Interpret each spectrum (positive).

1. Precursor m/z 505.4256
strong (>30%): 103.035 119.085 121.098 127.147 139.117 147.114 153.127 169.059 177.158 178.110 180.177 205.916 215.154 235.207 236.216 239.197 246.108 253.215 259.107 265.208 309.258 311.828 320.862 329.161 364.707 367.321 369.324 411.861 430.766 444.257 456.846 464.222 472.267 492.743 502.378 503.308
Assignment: Ion formula probably C32H57O4+. Some main peaks are unassigned, so the spectrum may be mixed. Retention 575 s.

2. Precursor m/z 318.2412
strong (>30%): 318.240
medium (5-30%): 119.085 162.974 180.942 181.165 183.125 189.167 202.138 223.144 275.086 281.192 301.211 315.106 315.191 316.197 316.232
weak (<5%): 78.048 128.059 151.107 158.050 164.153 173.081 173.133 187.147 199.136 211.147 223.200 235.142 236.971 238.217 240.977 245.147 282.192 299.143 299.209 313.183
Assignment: Ion formula probably C20H32NO2+. Retention 303 s.

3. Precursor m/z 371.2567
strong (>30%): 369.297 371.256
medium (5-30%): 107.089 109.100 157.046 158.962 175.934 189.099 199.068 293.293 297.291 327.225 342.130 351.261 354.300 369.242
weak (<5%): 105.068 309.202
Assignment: Ion formula probably C19H40KO4+. Another ion of the same compound would help confirm this. Retention 420 s.

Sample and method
Organism: Cyanobacteria
Mass spectrometer: maXis
Preparation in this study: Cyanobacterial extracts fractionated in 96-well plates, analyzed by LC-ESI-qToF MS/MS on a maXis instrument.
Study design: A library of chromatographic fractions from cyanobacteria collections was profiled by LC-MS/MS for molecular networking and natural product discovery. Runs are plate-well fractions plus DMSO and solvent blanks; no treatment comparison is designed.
Method: LC-ESI-qToF MS/MS, maXis
Project: Cyanobacteria
